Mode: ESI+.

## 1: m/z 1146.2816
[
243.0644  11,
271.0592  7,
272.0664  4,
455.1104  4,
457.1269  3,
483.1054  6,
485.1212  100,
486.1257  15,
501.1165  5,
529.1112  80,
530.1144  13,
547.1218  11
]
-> Composition C58H52NO24+; not identified further. Another ion of the same compound would help confirm this. RT = 5.1 min

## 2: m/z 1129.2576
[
243.0643  14 "C14H11O4+",
271.0591  7 "C15H11O5+",
272.0666  4,
455.1111  5 "C27H19O7+",
470.0977  4,
483.1060  6 "C28H19O8+",
485.1212  100 "C28H21O8+",
486.1260  14,
501.1166  5 "C28H21O9+",
529.1111  72,
530.1146  12,
547.1205  3
]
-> Best ion formula, uncertain: C58H49O24+. RT = 5.1 min

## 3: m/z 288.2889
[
57.0700  10 "C4H9+",
70.0650  3 "C4H8N+",
71.0854  9 "C5H11+",
85.1010  5 "C6H13+",
88.0754  11 "C4H10NO+",
106.0860  33 "C4H12NO2+",
187.0751  1,
215.0696  4,
227.0696  2,
243.0645  10,
245.0798  2,
271.0594  26,
288.2888  100 "precursor"
]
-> Composition C17H38NO2+; not identified further. RT = 5.3 min.
Ranked candidates for C17H34O2 [M+NH4]+: Methyl hexadecanoate, CCCCCCCCCCCCCCCC(=O)OC, p=0.29; FA 17:0, CCCCCCCCCCCCCCCCC(=O)O, p=0.12; something else, p=0.59

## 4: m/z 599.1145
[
217.0489  14 "C12H9O4+",
219.0647  14 "C12H11O4+",
243.0641  24 "C14H11O4+",
263.0543  9 "C13H11O6+",
265.0464  22 "C14H10NaO4+",
271.0600  11 "C15H11O5+",
272.0661  9,
291.0491  13 "C14H11O7+",
293.0407  44 "C15H10NaO5+",
294.0487  49 "C15H11NaO5+•",
307.0127  15,
308.0157  11 "C13H8O9+•",
391.0698  14,
392.0747  32,
393.0787  9,
580.2296  10,
581.1038  41 "C30H22NaO11+ loss of H2O",
599.1143  100 "precursor"
]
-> Best ion formula, uncertain: C30H24NaO12+. Another ion of the same compound would help confirm this. RT = 5.3 min

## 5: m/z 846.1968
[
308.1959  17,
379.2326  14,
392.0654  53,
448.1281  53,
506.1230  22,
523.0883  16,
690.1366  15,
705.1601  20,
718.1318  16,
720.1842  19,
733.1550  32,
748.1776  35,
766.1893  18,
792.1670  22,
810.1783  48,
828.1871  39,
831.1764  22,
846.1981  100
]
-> Mass differences fit H2O to 828.1871, 2 H2O to 810.1783, 3 H2O to 792.1670. No confident formula. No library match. RT = 5.4 min

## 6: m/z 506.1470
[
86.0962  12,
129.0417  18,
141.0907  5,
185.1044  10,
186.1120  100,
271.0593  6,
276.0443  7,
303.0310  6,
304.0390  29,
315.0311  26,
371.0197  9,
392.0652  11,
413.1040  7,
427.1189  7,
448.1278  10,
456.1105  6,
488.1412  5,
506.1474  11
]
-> Fragments with one fitting formula: 141.0907 C8H13O2+, 86.0962 C5H12N+. No confident formula. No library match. RT = 5.5 min

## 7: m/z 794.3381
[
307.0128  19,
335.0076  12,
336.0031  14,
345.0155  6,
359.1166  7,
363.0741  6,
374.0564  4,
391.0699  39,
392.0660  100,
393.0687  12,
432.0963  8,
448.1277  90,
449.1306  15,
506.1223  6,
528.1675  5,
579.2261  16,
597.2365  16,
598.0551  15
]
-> Best ion formula, uncertain: C42H52NO14+. Another ion of the same compound would help confirm this. RT = 5.5 min

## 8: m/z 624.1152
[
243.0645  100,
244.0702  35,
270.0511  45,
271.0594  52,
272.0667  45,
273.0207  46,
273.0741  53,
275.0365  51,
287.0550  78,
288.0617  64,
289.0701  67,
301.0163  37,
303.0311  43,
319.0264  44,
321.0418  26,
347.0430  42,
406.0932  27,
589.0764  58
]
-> Tentative formulas, best first: C24H27NNaO17+ (96% of fragment height). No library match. RT = 5.5 min

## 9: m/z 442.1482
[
100.0755  39 "C5H10NO+",
121.0645  12 "C8H9O+",
138.0910  17 "C8H12NO+",
156.1016  18 "C8H14NO2+",
168.1015  18 "C9H14NO2+",
265.1581  16 "C19H21O+",
271.1665  11,
275.0544  78 "C14H11O6+",
287.1611  19,
297.0748  14 "C17H13O5+",
398.1583  12 "C22H24NO6+ loss of CO2",
406.1272  36 "C23H20NO6+ loss of 2 H2O",
407.2565  30,
423.2507  29,
424.1379  45 "C23H22NO7+ loss of H2O",
424.2554  12,
425.2672  28,
442.1487  100 "precursor"
]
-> Best ion formula, uncertain: C23H24NO8+. RT = 5.5 min

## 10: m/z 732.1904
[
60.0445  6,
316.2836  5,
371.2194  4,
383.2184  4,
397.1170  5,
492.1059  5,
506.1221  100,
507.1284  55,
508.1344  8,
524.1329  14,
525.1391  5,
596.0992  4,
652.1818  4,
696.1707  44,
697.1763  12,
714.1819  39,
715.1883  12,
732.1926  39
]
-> Mass differences fit H2O to 714.1819, 2 H2O to 696.1707. Fragments with one fitting formula: 60.0445 C2H6NO+. No confident formula. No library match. RT = 5.7 min

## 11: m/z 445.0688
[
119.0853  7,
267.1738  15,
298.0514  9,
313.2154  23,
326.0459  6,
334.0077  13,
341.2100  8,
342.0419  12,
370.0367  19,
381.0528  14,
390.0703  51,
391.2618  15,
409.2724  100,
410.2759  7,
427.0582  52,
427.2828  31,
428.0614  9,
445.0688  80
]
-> Mass differences fit H2O to 427.0582, CH2O2 + H2O to 381.0528, C2H5NO2 to 370.0367. Fragments with one fitting formula: 119.0853 C9H11+. No confident formula. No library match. RT = 5.8 min

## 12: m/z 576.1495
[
243.0645  79 "C14H11O4+",
255.0646  21 "C15H11O4+",
259.0595  23 "C14H11O5+",
269.0439  57 "C15H9O5+",
270.0754  66 "C15H12NO4+",
272.0911  50 "C15H14NO4+",
273.0736  24,
282.0753  39 "C16H12NO4+",
283.0573  25,
287.0544  26 "C15H11O6+",
494.1223  25 "C29H20NO7+ loss of CH6O4",
496.1380  100 "C29H22NO7+ loss of CH4O4",
498.1166  34 "C28H20NO8+ loss of C2H6O3",
512.1324  43 "C29H22NO8+ loss of CH2O2 + H2O",
522.1169  40 "C30H20NO8+ loss of 3 H2O",
540.1277  91 "C30H22NO9+ loss of 2 H2O",
558.1380  85 "C30H24NO10+ loss of H2O",
576.1483  64 "precursor"
]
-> C30H26NO11+; most likely C30H25NO11 as [M+H]+. No structure assigned. RT = 5.8 min

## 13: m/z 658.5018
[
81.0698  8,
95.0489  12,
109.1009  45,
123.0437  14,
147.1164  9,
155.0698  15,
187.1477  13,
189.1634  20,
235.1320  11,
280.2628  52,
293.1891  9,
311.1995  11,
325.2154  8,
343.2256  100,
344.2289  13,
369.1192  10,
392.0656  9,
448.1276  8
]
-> Tentative formulas, best first: C40H68NO6+ (84% of fragment height). Under C40H68NO6+: fragments: 343.2256 C22H31O3+, 325.2154 C22H29O2+, 311.1995 C21H27O2+, 293.1891 C21H25O+, 280.2628 C18H34NO+, 235.1320 C14H19O3+, 189.1634 C14H21+, 187.1477 C14H19+, 155.0698 C8H11O3+, 147.1164 C11H15+, 123.0437 C7H7O2+, 109.1009 C8H13+, 95.0489 C6H7O+, 81.0698 C6H9+. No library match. RT = 5.8 min

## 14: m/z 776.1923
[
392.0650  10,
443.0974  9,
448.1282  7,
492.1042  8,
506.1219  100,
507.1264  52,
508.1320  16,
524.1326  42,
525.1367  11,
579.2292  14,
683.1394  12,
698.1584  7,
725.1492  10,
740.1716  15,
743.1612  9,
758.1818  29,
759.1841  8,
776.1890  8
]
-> Mass differences fit H2O to 758.1818, 2 H2O to 740.1716. No confident formula. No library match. RT = 5.9 min

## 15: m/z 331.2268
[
67.0542  19 "C5H7+",
69.0698  18 "C5H9+",
81.0697  30 "C6H9+",
93.0697  17 "C7H9+",
95.0489  37 "C6H7O+",
95.0852  33 "C7H11+",
107.0853  27 "C8H11+",
109.1009  95 "C8H13+",
121.1008  30 "C9H13+",
123.0437  39 "C7H7O2+",
135.1165  36 "C10H15+",
141.0542  39 "C7H9O3+",
189.1633  22 "C14H21+",
191.1789  32 "C14H23+",
221.1159  16 "C13H17O3+",
295.2055  34 "C21H27O+ loss of 2 H2O",
313.2173  100,
331.2260  69 "precursor"
]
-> Composition C21H31O3+; not identified further. RT = 5.9 min

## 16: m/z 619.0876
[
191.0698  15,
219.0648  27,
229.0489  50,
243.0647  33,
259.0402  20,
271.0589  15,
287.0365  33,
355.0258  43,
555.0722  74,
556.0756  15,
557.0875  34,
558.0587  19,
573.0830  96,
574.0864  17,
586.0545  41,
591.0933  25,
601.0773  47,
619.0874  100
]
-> Mass differences fit H2O to 601.0773, CO to 591.0933, CH2O2 to 573.0830, CH2O2 + H2O to 555.0722. Tentative formulas, best first: C20H25F2N2O16S+ (97% of fragment height); C19H23F3N4O14P+ (97% of fragment height). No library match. RT = 6.0 min

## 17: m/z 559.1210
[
203.0696  10 "C12H11O3+",
215.0696  26 "C13H11O3+",
231.0645  27 "C13H11O4+",
241.0486  9 "C14H9O4+",
243.0644  100 "C14H11O4+",
244.0683  9,
259.0593  27 "C14H11O5+",
269.0437  27 "C15H9O5+",
270.0512  21 "C15H10O5+•",
271.0590  32 "C15H11O5+",
272.0668  34 "C15H12O5+•",
273.0748  56 "C15H13O5+",
283.0586  11 "C16H11O5+",
287.0542  20 "C15H11O6+",
289.0695  7 "C15H13O6+",
541.1122  24 "C30H21O10+ loss of H2O",
542.1433  10,
559.1216  65 "precursor"
]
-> C30H23O11+; most likely C30H22O11 as [M+H]+. No structure assigned. RT = 6.0 min

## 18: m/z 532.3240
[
151.0385  5 "C8H7O3+",
192.0990  6 "C9H15NNaO2+",
236.0886  91 "C10H15NNaO4+",
237.0922  5,
255.0643  4 "C15H11O4+",
337.2338  16 "C18H34NaO4+",
378.2079  6,
460.1273  3,
486.1170  4,
514.1121  4,
532.3226  100 "precursor"
]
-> Best ion formula, uncertain: C28H47NNaO7+. This scan alone may not settle the call. RT = 6.0 min

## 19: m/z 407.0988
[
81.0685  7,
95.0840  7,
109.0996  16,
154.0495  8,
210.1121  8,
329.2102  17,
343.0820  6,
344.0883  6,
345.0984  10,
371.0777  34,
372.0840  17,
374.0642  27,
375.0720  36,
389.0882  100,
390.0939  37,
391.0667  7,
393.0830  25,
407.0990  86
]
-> Mass differences fit H2O to 389.0882, CH4O to 375.0720, 2 H2O to 371.0777. Fragments with one fitting formula: 154.0495 C7H8NO3+. Tentative formulas, best first: C20H15N4O6+ (74% of fragment height). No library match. RT = 6.0 min

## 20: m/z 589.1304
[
227.0695  9 "C14H11O3+",
231.0647  11 "C13H11O4+",
243.0645  10 "C14H11O4+",
245.0802  8 "C14H13O4+",
255.0645  17 "C15H11O4+",
257.0801  21 "C15H13O4+",
258.0515  8,
259.0593  16 "C14H11O5+",
271.0593  31 "C15H11O5+",
273.0750  26 "C15H13O5+",
283.0587  37 "C16H11O5+",
289.0698  100 "C15H13O6+",
290.0732  8,
301.0696  87 "C16H13O6+",
552.1266  9,
553.1160  12,
570.1348  7,
571.1243  24
]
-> Best ion formula, uncertain: C31H25O12+. This scan alone may not settle the call. RT = 6.1 min

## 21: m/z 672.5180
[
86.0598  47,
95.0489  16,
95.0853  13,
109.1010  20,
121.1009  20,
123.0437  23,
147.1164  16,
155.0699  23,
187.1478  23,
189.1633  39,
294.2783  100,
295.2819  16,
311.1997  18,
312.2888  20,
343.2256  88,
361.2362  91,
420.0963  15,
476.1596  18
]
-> Tentative formulas, best first: C41H70NO6+ (85% of fragment height). Under C41H70NO6+: fragment formulas: 361.2362 C22H33O4+, 343.2256 C22H31O3+, 312.2888 C19H38NO2+, 311.1997 C21H27O2+, 294.2783 C19H36NO+, 189.1633 C14H21+, 187.1478 C14H19+, 155.0699 C8H11O3+, 147.1164 C11H15+, 123.0437 C7H7O2+, 121.1009 C9H13+, 109.1010 C8H13+, 95.0853 C7H11+, 95.0489 C6H7O+. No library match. RT = 6.1 min

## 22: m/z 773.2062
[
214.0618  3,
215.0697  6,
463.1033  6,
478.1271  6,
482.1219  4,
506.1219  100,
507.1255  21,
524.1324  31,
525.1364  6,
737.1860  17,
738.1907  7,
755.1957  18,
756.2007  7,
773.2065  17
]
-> Mass differences fit H2O to 755.1957, 2 H2O to 737.1860. No confident formula. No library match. RT = 6.3 min

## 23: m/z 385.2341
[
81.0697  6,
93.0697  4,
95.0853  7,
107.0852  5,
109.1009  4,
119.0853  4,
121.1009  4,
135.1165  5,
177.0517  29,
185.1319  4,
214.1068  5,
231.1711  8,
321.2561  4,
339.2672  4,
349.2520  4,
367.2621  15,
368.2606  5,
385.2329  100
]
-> Fragments with one fitting formula: 135.1165 C10H15+, 121.1009 C9H13+, 119.0853 C9H11+, 109.1009 C8H13+, 107.0852 C8H11+, 95.0853 C7H11+, 93.0697 C7H9+, 81.0697 C6H9+. No confident formula. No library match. RT = 6.3 min

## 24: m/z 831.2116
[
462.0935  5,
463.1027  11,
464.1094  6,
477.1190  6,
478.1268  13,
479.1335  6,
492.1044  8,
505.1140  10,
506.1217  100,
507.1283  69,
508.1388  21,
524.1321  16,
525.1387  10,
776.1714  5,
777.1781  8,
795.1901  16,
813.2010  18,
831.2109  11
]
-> Mass differences fit H2O to 813.2010, 2 H2O to 795.1901. No confident formula. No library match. RT = 6.3 min

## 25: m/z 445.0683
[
198.1120  4,
247.0597  8 "C13H11O5+",
282.0750  6 "C16H12NO4+",
284.1717  8,
285.0206  4 "C15H9O4S+",
298.0512  11,
314.0472  6 "C16H12NO4S+",
326.0455  7 "C14H14O7S+•",
342.0419  17 "C17H12NO5S+",
370.0367  26 "C18H12NO6S+ loss of C2H5NO2",
381.0528  21 "C19H13N2O5S+ loss of CH2O2 + H2O",
390.0698  11,
399.0630  6 "C19H15N2O6S+ loss of CH2O2",
409.2709  4,
427.0580  58 "C20H15N2O7S+ loss of H2O",
427.2781  4,
428.0610  9,
445.0685  100 "precursor"
]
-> Best ion formula, uncertain: C20H17N2O8S+. RT = 6.6 min

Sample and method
Species: Alternaria
Instrument: Q Exactive
Method: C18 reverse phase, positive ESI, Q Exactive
Extract: ethyl acetate
Time: 3 weeks
Material: fungal culture extract
Study: Chemical and Genetic Fungal Diversity
Tags: LCMS, ALTERNARIA
MassIVE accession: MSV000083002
